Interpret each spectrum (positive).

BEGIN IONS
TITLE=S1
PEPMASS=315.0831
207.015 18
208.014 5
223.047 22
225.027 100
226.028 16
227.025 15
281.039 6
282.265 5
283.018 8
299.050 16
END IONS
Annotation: Candidate ion formulas, none certain: C12H15N2O8+ 0.13. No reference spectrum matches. tR 291 s.

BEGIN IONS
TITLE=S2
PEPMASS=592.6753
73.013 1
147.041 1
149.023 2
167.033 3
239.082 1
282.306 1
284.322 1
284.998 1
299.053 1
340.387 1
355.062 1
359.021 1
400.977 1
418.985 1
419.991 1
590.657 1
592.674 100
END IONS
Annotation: Best ion formula, uncertain: C41H86N+. The call may need more than this one scan. tR 446 s.

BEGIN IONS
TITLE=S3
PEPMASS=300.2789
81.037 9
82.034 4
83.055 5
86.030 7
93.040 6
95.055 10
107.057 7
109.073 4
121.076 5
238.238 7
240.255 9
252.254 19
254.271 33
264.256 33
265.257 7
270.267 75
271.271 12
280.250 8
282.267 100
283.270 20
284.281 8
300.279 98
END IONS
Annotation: Losses from the precursor: H2O to 282.267, CH2O to 270.267. Formula: undetermined. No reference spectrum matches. tR 279 s.

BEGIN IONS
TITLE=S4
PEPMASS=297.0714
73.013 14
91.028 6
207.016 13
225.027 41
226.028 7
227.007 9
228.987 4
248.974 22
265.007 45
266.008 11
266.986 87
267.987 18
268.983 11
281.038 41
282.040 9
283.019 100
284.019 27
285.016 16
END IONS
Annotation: Reads as metal adduct ion. Confidence 0.70. tR 290 s.

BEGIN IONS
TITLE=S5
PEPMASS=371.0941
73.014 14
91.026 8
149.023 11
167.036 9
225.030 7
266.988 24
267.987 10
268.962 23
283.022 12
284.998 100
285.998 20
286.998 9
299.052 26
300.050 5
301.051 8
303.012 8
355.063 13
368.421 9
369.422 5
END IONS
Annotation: Low-mass fragments fit 149.023 C8H5O3+. Formula: undetermined. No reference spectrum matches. tR 352 s.

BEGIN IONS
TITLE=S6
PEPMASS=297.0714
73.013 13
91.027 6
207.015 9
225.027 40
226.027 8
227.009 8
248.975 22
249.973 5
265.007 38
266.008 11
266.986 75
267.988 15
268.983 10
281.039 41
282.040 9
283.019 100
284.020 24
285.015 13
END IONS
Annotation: Reads as metal adduct ion. Confidence 0.70. tR 322 s.

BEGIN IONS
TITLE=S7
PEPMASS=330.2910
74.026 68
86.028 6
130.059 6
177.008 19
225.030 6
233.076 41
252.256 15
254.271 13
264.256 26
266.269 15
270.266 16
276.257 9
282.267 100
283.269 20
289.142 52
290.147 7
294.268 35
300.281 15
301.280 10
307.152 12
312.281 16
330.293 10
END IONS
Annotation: Losses from the precursor: H2O to 312.281, CH2O to 300.281, 2 H2O to 294.268. Formula: undetermined. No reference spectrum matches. tR 299 s.

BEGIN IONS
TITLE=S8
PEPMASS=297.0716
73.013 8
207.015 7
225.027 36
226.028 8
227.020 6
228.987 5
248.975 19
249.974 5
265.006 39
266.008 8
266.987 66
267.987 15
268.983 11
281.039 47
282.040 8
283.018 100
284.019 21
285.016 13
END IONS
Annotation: Reads as metal adduct ion. Confidence 0.70. tR 350 s.

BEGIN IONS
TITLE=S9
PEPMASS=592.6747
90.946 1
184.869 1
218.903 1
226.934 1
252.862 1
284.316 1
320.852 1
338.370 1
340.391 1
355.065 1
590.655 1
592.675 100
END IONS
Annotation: Reads as inorganic or metal-containing ion. Confidence 0.65. tR 555 s.

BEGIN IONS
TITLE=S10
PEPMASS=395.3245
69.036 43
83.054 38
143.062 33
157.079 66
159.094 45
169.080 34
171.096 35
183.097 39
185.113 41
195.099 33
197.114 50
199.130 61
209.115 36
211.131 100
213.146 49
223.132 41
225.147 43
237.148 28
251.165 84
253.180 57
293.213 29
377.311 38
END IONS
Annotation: Formula: undetermined. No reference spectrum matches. tR 393 s.

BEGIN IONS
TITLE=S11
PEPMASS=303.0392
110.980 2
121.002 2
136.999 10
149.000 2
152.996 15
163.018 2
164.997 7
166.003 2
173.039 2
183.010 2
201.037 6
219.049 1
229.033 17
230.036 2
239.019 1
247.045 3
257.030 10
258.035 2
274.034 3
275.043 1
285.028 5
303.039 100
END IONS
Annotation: Losses from the precursor: H2O to 285.028. Formula: undetermined. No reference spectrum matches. tR 212 s.

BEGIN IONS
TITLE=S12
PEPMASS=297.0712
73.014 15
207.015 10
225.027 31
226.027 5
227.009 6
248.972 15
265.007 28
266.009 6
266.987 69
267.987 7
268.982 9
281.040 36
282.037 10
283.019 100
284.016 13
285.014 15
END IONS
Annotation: Reads as metal adduct ion. Confidence 0.70. tR 324 s.

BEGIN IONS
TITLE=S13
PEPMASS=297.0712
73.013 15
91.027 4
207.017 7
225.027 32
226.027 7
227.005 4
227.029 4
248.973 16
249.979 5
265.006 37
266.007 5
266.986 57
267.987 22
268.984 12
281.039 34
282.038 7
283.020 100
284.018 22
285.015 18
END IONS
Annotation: Reads as metal adduct ion. Confidence 0.70. tR 381 s.

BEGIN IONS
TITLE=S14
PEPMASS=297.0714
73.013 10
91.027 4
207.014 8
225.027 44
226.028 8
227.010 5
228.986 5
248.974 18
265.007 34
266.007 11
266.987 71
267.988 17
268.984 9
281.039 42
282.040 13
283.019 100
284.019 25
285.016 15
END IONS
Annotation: Reads as metal adduct ion. Confidence 0.70. tR 288 s.

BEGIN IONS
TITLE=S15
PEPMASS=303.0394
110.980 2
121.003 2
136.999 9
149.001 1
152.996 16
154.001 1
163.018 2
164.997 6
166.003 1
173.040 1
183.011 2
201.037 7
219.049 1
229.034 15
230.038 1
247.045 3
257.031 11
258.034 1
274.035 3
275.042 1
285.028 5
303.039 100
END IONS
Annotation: Losses from the precursor: H2O to 285.028. Formula: undetermined. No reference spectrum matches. tR 188 s.

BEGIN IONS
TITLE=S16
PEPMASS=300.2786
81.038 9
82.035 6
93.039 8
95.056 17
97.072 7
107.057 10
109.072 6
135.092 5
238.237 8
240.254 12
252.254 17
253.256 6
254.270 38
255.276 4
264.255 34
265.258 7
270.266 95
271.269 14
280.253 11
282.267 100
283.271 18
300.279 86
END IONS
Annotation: Losses from the precursor: H2O to 282.267. Formula: undetermined. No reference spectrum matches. tR 278 s.

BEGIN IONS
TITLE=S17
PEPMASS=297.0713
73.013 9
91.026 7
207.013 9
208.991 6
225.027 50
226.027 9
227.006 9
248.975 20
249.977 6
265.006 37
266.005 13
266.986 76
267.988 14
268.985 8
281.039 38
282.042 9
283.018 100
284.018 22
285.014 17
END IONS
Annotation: Reads as metal adduct ion. Confidence 0.70. tR 352 s.

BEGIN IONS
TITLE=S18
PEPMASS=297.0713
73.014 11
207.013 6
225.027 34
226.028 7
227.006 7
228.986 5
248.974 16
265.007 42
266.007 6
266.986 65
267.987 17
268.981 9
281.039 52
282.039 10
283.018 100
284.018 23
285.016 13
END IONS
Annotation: Reads as metal adduct ion. Confidence 0.70. tR 319 s.

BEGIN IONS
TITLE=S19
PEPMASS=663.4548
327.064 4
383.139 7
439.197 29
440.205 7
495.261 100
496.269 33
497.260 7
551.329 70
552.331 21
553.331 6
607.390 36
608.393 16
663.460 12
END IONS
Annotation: Likely Tris(2,4-di-tert-butylphenyl)phosphate, CC(C)(C)c1ccc(OP(=O)(Oc2ccc(C(C)(C)C)cc2C(C)(C)C)Oc2ccc(C(C)(C)C)cc2C(C)(C)C)c(C(C)(C)C)c1 (C42H63O4P, [M+H]+). tR 513 s.

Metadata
Acquired on: impact HD
Run type: standard
Material: EQPQKE standard mix
Data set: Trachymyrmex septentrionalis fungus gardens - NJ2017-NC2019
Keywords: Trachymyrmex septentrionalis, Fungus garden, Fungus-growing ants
